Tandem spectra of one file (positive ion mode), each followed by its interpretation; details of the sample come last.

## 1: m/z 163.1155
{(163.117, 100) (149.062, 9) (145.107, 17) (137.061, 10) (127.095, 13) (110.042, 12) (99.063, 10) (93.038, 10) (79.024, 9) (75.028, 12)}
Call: Neutral losses: 2 H2O to 127.095. No confident formula. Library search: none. RT 4.7 min.

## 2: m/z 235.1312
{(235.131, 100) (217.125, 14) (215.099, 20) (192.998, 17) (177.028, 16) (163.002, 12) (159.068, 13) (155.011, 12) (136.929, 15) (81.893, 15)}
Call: Tentative composition C12H20NaO3+. Another ion of the same compound would help confirm this. Some main peaks are unassigned, so the spectrum may be mixed. RT 4.5 min.

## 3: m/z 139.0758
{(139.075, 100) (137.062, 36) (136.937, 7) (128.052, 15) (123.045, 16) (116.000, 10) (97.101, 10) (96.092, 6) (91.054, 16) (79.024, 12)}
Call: Tentative composition C8H11O2+. RT 4.3 min.

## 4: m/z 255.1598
{(255.160, 40)(precursor) (197.145, 7) (195.138, 100)(C12H19O2+ loss of C2H4O2) (195.097, 8) (167.146, 10) (149.133, 8)(C11H17+) (139.078, 8) (137.096, 6)(C9H13O+) (125.097, 6) (93.069, 8)}
Call: Tentative composition C14H23O4+. Estimated probability 0.68. RT 5.7 min.

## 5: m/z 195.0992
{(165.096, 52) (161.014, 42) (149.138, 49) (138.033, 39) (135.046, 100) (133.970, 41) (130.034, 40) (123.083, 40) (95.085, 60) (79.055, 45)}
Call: Fragments with one fitting formula: 95.085 C7H11+. No confident formula. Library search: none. RT 5.1 min.

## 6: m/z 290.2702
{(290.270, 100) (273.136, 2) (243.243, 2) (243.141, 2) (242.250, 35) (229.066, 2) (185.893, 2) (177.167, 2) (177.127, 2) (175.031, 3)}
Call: Tentative composition C16H36NO3+. A better scan would help confirm this. RT 6.1 min.

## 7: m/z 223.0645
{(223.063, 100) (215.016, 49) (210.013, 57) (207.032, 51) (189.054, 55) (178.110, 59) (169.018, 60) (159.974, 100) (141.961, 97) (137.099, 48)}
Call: No confident formula. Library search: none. RT 5.2 min.

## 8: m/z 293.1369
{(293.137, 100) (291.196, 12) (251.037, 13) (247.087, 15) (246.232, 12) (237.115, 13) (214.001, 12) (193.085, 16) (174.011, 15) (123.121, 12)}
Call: Tentative composition C16H21O5+. A better scan would help confirm this. Some main peaks are unassigned, so the spectrum may be mixed. RT 4.1 min.

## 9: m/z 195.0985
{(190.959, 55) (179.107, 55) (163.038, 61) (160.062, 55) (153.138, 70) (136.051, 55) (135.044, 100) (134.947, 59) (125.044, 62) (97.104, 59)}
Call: Neutral losses: H2O + NH3 to 160.062. No confident formula. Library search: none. RT 5.3 min.

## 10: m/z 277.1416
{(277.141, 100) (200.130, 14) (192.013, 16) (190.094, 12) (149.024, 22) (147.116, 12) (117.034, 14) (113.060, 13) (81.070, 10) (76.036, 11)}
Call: Fragments with one fitting formula: 147.116 C11H15+, 81.070 C6H9+. No confident formula. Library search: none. RT 4.6 min.

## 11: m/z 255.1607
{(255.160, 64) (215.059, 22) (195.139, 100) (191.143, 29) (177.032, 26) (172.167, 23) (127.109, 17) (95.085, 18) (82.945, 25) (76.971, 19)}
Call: Tentative composition C14H23O4+. A better scan would help confirm this. Some main peaks are unassigned, so the spectrum may be mixed. RT 5.7 min.

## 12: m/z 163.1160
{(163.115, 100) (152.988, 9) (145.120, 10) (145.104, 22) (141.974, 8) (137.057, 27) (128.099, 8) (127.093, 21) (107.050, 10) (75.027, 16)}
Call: Tentative composition C8H19OS+. A better scan would help confirm this. RT 4.8 min.

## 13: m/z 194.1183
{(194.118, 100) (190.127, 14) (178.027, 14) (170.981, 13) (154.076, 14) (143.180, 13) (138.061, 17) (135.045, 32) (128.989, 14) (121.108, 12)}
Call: Tentative composition C11H16NO2+. A better scan would help confirm this. Some main peaks are unassigned, so the spectrum may be mixed. RT 4.2 min.

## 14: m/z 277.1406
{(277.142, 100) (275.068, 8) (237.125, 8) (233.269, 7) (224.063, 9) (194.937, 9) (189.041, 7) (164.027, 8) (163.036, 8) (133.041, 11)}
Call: Tentative composition C14H22NaO4+. Another ion of the same compound would help confirm this. RT 5.6 min.

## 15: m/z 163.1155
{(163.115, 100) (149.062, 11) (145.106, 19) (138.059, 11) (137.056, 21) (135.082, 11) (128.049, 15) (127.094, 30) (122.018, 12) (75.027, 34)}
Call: Tentative composition C8H19OS+. A better scan would help confirm this. RT 4.2 min.

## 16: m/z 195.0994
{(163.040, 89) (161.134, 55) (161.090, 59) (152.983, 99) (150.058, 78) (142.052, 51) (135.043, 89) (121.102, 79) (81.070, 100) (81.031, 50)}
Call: Fragments with one fitting formula: 81.070 C6H9+. No confident formula. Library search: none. RT 4.4 min.

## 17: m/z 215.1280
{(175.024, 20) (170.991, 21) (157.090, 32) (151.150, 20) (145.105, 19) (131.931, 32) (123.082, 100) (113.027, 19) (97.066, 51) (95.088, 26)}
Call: Tentative composition C11H19O4+. Another ion of the same compound would help confirm this. Some main peaks are unassigned, so the spectrum may be mixed. RT 4.3 min.

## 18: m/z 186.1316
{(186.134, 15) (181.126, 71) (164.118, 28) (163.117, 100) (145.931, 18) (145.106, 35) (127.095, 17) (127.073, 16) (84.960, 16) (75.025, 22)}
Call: No confident formula. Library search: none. RT 4.2 min.

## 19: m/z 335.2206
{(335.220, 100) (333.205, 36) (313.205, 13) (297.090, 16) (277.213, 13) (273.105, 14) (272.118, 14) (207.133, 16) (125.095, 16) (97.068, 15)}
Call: Tentative composition C20H31O4+. A better scan would help confirm this. Some main peaks are unassigned, so the spectrum may be mixed. RT 5.5 min.

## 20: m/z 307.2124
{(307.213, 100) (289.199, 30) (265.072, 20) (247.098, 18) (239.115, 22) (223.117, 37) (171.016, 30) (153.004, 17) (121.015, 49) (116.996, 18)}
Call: No confident formula. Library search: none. RT 4.2 min.

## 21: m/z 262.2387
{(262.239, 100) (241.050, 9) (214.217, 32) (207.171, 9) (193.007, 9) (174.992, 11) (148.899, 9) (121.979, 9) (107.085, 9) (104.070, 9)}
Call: Tentative composition C14H32NO3+. A better scan would help confirm this. RT 5.1 min.

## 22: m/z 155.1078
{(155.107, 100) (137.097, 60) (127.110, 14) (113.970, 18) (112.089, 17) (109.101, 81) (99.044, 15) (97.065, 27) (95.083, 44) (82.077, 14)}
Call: Neutral losses: H2O to 137.097, CH2O2 to 109.101, C4H8 to 99.044. Fragments with one fitting formula: 137.097 C9H13O+, 109.101 C8H13+. No confident formula. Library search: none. RT 4.2 min.

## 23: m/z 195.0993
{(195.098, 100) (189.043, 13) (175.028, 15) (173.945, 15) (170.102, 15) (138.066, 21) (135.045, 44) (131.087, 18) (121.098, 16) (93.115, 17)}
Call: Neutral losses: C2H2O3 to 121.098. No confident formula. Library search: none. RT 4.3 min.

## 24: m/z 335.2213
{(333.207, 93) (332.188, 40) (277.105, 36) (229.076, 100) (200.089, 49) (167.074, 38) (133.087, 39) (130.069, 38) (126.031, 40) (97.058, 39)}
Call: No confident formula. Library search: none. RT 5.8 min.

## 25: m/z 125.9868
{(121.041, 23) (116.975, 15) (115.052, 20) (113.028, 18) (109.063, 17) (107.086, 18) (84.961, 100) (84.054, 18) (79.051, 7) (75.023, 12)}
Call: Likely inorganic or metal-containing ion. A better scan would help confirm this. Estimated probability 0.58. RT 4.6 min.

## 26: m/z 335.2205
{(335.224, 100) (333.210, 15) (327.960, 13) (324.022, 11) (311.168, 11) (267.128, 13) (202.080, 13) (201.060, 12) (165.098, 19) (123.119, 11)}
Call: No confident formula. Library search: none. RT 5.6 min.

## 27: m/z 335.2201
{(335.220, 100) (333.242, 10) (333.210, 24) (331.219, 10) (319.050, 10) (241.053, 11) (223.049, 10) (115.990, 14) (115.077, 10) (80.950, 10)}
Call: Tentative composition C20H31O4+. A better scan would help confirm this. RT 5.7 min.

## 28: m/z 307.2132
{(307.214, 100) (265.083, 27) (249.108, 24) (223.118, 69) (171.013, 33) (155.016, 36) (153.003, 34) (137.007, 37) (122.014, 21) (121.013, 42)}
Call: No confident formula. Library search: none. RT 4.5 min.

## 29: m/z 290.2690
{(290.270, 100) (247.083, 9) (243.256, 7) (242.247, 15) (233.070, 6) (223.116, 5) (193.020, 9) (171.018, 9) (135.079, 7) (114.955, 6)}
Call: Tentative composition C16H36NO3+. RT 6.0 min.

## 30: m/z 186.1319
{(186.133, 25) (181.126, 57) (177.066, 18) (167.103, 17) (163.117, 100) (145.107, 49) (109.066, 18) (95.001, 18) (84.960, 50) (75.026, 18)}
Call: No confident formula. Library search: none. RT 4.4 min.

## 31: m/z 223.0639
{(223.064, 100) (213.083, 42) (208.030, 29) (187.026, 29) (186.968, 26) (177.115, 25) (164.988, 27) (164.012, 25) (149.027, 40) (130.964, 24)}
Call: No confident formula. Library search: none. RT 5.2 min.

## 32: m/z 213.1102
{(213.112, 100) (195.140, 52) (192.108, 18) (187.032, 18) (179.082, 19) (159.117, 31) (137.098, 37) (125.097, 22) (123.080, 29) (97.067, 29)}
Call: No confident formula. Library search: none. RT 4.5 min.

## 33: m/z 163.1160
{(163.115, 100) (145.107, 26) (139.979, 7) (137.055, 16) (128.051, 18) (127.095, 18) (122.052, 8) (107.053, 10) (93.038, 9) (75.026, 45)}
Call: Tentative composition C8H19OS+. A better scan would help confirm this. RT 4.8 min.

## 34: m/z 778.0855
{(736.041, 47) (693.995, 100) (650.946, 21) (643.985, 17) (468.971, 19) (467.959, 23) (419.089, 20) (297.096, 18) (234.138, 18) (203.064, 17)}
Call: Neutral losses: C3H6 to 736.041. No confident formula. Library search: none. RT 5.0 min.

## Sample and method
Mass spectrometer: maXis 4G
Run type: blank
Dataset: Nobel twin study blood plasma
Keywords: blood, serum, twins, NAFLD, Cirrhosis
Accession: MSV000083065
